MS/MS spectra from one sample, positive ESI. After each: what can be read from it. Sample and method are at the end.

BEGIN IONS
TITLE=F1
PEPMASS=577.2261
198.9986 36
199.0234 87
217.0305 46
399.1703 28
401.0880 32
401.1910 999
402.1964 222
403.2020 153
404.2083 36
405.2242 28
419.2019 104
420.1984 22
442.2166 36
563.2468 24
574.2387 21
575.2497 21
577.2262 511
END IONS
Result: Ion formula probably C27H38NaO12+. Eluted at 3.5 min.
Peak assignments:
577.2262: C27H38NaO12+ (precursor)
419.2019: C21H32NaO7+
401.1910: C21H30NaO6+
217.0305: C6H10NaO7+
199.0234: C8H7O6+

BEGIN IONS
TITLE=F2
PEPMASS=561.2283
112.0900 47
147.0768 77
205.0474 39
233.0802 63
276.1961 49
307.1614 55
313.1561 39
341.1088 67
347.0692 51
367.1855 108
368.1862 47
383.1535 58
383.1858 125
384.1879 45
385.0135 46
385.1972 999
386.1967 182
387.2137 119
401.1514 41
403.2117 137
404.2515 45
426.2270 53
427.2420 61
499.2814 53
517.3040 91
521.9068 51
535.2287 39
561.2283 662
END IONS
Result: Likely formula C27H38O11 ([M+Na]+, ion C27H38NaO11+). This ion alone may not settle the call. Eluted at 3.6 min.
Peak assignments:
561.2283: C27H38NaO11+ (precursor)
427.2420: C24H36NaO5+
385.1972: C21H30NaO5+
383.1858: C23H27O5+
367.1855: C21H28NaO4+
341.1088: C12H21O11+
233.0802: C13H13O4+
147.0768: C8H12NaO+

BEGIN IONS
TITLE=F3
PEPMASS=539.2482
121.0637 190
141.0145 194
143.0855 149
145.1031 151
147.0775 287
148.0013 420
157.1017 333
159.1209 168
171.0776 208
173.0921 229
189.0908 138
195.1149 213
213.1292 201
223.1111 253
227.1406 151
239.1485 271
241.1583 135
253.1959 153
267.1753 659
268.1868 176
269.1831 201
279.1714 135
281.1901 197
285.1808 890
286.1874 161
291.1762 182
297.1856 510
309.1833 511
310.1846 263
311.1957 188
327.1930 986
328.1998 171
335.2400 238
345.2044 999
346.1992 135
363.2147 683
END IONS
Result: Ion formula probably C27H39O11+. Eluted at 3.8 min.
Peak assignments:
363.2147: C21H31O5+
345.2044: C21H29O4+
327.1930: C21H27O3+
309.1833: C21H25O2+
297.1856: C20H25O2+
291.1762: C21H23O+
281.1901: C20H25O+
279.1714: C20H23O+
267.1753: C19H23O+
253.1959: C19H25+
241.1583: C17H21O+
239.1485: C10H23O6+
223.1111: C16H15O+
195.1149: C15H15+
189.0908: C12H13O2+
157.1017: C12H13+
143.0855: C11H11+
121.0637: C8H9O+

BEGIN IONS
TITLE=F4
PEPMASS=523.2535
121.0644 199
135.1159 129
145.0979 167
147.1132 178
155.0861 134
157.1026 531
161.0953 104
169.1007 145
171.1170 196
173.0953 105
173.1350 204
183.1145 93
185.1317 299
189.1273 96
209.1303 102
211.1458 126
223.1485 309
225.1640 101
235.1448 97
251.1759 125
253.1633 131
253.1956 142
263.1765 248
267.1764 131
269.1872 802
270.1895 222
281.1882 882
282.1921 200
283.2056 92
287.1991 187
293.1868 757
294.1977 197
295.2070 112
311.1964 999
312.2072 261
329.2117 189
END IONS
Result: Ion formula probably C27H39O10+. Eluted at 3.8 min.
Peak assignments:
329.2117: C21H29O3+
295.2070: C21H27O+
287.1991: C19H27O2+
283.2056: C20H27O+
281.1882: C20H25O+
269.1872: C19H25O+
253.1956: C19H25+
253.1633: C11H25O6+
225.1640: C17H21+
223.1485: C17H19+
209.1303: C16H17+
189.1273: C13H17O+
185.1317: C14H17+
173.0953: C12H13O+
171.1170: C13H15+
169.1007: C13H13+
161.0953: C11H13O+
155.0861: C12H11+
135.1159: C10H15+
121.0644: C8H9O+

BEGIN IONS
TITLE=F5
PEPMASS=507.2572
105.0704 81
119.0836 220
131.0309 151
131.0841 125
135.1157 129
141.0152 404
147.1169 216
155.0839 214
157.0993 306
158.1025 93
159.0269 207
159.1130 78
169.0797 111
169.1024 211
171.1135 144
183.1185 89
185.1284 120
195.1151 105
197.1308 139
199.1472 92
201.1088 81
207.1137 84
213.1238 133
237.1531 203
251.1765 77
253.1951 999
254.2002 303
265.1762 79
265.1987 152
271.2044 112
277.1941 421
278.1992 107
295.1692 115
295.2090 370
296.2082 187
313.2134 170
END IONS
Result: Ion formula probably C27H39O9+. Eluted at 3.8 min.
Peak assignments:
313.2134: C21H29O2+
295.2090: C14H31O6+
295.1692: C20H23O2+
277.1941: C21H25+
271.2044: C19H27O+
265.1987: C13H29O5+
253.1951: C19H25+
199.1472: C15H19+
197.1308: C15H17+
195.1151: C15H15+
155.0839: C12H11+
147.1169: C11H15+
135.1157: C10H15+
131.0841: C10H11+
105.0704: C8H9+

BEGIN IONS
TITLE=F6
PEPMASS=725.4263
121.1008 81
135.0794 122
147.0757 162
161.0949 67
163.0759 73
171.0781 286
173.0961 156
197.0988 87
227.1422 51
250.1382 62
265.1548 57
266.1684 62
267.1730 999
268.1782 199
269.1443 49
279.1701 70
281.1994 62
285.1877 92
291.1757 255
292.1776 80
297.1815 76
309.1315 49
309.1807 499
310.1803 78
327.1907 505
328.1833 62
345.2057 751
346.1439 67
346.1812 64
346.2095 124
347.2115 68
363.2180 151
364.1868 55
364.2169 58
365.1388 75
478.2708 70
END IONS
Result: Ion formula probably C42H61O10+. Class: Steroids and steroid derivatives. This ion alone may not settle the call. Eluted at 3.8 min.
Peak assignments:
365.1388: C22H21O5+
363.2180: C21H31O5+
345.2057: C21H29O4+
309.1315: C16H21O6+
291.1757: C21H23O+
267.1730: C19H23O+
227.1422: C16H19O+
173.0961: C12H13O+
163.0759: C10H11O2+
161.0949: C11H13O+
135.0794: C9H11O+
121.1008: C9H13+

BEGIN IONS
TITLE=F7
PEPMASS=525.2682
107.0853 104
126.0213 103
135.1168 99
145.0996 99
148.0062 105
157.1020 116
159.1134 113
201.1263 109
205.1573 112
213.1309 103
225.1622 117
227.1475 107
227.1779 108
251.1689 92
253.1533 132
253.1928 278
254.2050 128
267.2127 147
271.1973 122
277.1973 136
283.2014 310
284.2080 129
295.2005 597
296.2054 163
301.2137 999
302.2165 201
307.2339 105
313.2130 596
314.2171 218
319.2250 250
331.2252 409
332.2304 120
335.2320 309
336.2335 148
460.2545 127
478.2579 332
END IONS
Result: Ion formula probably C27H41O10+. A better scan would help confirm this. Eluted at 3.9 min.

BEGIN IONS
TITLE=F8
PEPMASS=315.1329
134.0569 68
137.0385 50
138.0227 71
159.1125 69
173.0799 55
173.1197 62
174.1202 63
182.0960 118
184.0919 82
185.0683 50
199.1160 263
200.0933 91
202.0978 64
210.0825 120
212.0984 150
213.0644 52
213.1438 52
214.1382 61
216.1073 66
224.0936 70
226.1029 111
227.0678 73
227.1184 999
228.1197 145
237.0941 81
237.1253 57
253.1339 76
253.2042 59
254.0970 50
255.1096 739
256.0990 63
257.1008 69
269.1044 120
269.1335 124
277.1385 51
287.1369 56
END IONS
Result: Likely formula C17H18N2O4 ([M+H]+, ion C17H19N2O4+). Much of the strong signal is not assigned to this ion. Eluted at 3.9 min.

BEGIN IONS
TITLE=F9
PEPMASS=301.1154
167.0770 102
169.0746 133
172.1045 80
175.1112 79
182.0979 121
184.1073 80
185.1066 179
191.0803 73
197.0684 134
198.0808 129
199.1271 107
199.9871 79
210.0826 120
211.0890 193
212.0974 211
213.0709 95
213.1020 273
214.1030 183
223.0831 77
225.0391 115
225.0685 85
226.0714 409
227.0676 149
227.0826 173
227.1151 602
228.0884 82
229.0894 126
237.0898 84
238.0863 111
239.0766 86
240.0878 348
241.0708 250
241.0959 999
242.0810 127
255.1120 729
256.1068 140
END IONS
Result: Likely formula C16H16N2O4 ([M+H]+, ion C16H17N2O4+). A better scan would help confirm this. Eluted at 4.2 min.
Peak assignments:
255.1120: C15H15N2O2+ (loss of CH2O2)
242.0810: C14H12NO3+ (loss of C2H5NO)
241.0959: C14H13N2O2+ (loss of C2H4O2)
238.0863: C15H12NO2+ (loss of CH5NO2)
227.0826: C13H11N2O2+ (loss of C3H6O2)
213.1020: C13H13N2O+ (loss of C3H4O3)
191.0803: C10H11N2O2+
185.1066: C12H13N2+
175.1112: C12H15O+
169.0746: C11H9N2+

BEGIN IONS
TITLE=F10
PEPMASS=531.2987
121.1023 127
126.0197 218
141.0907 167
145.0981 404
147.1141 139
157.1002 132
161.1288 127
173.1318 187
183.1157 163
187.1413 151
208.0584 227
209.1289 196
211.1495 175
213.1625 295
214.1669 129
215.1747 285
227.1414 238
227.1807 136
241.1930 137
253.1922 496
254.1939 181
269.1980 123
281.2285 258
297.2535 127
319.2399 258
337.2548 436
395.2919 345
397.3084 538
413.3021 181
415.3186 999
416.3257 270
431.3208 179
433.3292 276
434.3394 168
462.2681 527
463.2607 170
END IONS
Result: Ion formula probably C27H47O8S+. Much of the strong signal is not assigned to this ion. Eluted at 4.4 min.

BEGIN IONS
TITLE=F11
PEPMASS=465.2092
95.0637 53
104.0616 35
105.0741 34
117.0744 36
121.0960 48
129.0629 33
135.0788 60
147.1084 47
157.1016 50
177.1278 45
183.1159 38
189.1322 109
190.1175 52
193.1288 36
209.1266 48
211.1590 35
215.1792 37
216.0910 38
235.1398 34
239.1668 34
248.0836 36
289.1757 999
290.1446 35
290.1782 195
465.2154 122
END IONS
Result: Mass differences fit C6H8O6 to 289.1757. Low-mass fragments fit 157.1016 C12H13+. Eluted at 4.5 min.

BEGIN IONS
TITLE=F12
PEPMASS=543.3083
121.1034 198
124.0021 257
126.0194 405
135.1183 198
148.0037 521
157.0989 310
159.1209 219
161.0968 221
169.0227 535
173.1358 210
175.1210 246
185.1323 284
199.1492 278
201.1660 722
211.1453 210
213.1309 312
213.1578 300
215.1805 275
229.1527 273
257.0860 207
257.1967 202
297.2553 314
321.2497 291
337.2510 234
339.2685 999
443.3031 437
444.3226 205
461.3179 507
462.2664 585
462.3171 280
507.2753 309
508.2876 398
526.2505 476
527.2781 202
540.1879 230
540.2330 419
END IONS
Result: Low-mass fragments fit 169.0227 C6H5N2O4+, 126.0194 C5H4NO3+. Ranked ion formulas (unconfirmed): C27H47N2O7S+ (score 0.11, explains 76%). Eluted at 4.6 min.

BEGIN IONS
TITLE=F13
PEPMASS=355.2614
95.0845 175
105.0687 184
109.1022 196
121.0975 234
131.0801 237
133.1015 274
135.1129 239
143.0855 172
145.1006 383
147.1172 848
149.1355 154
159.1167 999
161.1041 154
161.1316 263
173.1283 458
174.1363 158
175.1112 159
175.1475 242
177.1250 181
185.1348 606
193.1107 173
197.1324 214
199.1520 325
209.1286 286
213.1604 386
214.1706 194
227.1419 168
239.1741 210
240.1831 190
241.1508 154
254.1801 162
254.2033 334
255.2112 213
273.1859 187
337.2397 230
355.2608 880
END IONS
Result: The ion is C24H35O2+. Eluted at 4.9 min.

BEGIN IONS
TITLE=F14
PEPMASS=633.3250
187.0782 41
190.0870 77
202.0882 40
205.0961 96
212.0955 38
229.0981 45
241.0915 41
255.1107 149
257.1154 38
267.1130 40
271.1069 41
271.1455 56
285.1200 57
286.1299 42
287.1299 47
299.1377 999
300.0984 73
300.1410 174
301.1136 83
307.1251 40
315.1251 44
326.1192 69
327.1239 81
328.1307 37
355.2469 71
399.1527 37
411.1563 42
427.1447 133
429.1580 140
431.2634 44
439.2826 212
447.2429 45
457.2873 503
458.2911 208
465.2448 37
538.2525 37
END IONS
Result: The ion is C32H50NaO11+. A better scan would help confirm this. Eluted at 4.9 min.

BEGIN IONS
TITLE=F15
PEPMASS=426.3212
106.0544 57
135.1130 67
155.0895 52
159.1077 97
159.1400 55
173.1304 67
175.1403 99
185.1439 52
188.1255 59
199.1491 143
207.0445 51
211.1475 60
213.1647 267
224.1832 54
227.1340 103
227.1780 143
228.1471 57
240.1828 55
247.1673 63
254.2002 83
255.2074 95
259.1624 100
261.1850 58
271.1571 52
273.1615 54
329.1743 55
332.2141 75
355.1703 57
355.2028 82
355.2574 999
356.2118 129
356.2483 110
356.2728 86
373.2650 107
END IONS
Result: The ion is C24H44NO5+. Much of the strong signal is not assigned to this ion. Eluted at 5.1 min.

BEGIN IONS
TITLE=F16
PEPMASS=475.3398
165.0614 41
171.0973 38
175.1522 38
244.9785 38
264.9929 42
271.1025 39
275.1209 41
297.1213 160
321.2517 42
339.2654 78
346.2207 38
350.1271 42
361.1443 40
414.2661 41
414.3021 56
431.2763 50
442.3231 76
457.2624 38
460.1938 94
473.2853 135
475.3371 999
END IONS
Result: The ion is C27H48NaO5+. This ion alone may not settle the call. Eluted at 5.1 min.

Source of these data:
Source given for the study: animalia
MS platform: maXis
Preparation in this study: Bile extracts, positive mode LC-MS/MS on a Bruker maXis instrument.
Material: bile
Method: positive mode LC-MS/MS, maXis
Study: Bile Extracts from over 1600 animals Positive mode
Tags: Bile Acids, Animals, Bile Salts
